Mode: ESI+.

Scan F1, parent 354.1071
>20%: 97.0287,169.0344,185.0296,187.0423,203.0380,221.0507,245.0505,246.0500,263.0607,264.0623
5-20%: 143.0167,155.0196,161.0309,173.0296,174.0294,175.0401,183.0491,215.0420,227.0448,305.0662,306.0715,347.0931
Fragments with one fitting formula: 97.0287 C5H5O2+. Elutes at 0.2 min.

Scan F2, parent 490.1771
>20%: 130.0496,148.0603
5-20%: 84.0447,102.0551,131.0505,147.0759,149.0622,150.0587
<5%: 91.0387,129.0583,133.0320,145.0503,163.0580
Likely magnesium adduct ion: MgC17H30N4O11+. Elutes at 0.3 min.

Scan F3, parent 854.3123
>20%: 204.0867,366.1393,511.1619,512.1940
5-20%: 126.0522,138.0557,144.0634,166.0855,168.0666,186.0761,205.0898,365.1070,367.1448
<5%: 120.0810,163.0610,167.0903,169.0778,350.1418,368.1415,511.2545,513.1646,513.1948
[M+H]+ of C32H55NO25: Glycan LNFP I, CC(=O)NC1C(OC2C(O)C(CO)OC(OC3C(CO)OC(O)C(O)C3O)C2O)OC(CO)C(O)C1OC1OC(CO)C(O)C(O)C1OC1OC(C)C(O)C(O)C1O, or an isomer much like it. Class: Organooxygen compounds. A better scan would help confirm this. Elutes at 0.5 min.
Candidates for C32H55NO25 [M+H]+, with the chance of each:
CC(=O)NC1C(OC2C(CO)OC(OC3C(CO)OC(O)C(O)C3O)C(O)C2O)OC(CO)C(OC2OC(CO)C(O)C(O)C2O)C1OC1OC(C)C(O)C(O)C1O, p=0.05
Glycan LNFP III, CC(=O)NC1C(OC2C(O)C(CO)OC(OC3C(CO)OC(O)C(O)C3O)C2O)OC(CO)C(OC2OC(CO)C(O)C(O)C2O)C1OC1OC(C)C(O)C(O)C1O, p=0.05
Glycan LNFP I, CC(=O)NC1C(OC2C(O)C(CO)OC(OC3C(CO)OC(O)C(O)C3O)C2O)OC(CO)C(O)C1OC1OC(CO)C(O)C(O)C1OC1OC(C)C(O)C(O)C1O, p=0.04
Lacto-N-fucopentaose-2, CC(=O)NC1C(OC2C(O)C(CO)OC(OC(C(O)CO)C(O)C(O)C=O)C2O)OC(CO)C(OC2OC(C)C(O)C(O)C2O)C1OC1OC(CO)C(O)C(O)C1O, p=0.04
CC(=O)NC1C(OC2C(O)C(CO)OC(OC3C(CO)OC(O)C(O)C3O)C2O)OC(CO)C(OC2OC(C)C(O)C(O)C2O)C1OC1OC(CO)C(O)C(O)C1O, p=0.03
other, p=0.79
Fragment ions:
138.0557 = C7H8NO2+
166.0855 = C9H12NO2+
186.0761 = C8H12NO4+
204.0867 = C8H14NO5+
365.1070 = C14H21O11+
366.1393 = C14H24NO10+

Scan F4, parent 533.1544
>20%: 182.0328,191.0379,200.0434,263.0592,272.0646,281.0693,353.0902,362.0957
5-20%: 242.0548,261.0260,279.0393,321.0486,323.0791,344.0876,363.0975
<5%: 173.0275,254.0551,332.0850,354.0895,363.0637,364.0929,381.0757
Ranked ion formulas (unconfirmed): C20H29N4O11S+ 0.15. Precursor loses C6H12O6 to 353.0902. Elutes at 0.4 min.

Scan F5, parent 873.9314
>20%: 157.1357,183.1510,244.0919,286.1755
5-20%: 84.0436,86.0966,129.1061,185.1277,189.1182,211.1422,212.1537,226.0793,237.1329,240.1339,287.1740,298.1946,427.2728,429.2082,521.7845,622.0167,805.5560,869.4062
Fragments with one fitting formula: 86.0966 C5H12N+, 84.0436 C4H6NO+. Elutes at 3.7 min.

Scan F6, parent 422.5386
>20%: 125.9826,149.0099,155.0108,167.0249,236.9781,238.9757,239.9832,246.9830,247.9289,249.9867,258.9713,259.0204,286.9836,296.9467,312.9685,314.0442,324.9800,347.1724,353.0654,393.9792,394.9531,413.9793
Reads as inorganic or metal-containing ion. Elutes at 2.9 min.

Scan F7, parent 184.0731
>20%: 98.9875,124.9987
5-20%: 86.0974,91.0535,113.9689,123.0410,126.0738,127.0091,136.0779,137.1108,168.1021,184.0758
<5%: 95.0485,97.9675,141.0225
Composition C5H15NO4P+; not identified further. A better scan would help confirm this. Elutes at 0.3 min.

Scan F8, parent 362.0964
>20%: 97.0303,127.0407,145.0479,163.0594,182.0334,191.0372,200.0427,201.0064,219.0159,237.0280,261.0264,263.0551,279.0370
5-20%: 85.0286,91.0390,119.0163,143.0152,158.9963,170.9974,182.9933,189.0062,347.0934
Precursor loses C6H10O5 to 200.0427, C6H12O6 to 182.0334. Fragments with one fitting formula: 91.0390 C3H7O3+, 85.0286 C4H5O2+. Elutes at 0.4 min.

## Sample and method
Sample origin: Homo sapiens
Mass spectrometer: maXis
Study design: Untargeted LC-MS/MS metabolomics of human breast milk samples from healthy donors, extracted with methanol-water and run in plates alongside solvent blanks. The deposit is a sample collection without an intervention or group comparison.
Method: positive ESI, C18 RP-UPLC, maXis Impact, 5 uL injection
Clinical group: healthy
Extract: methanol-water (4:1)
Material: breast milk
Keywords: breast milk, GNPS, SEED CMI
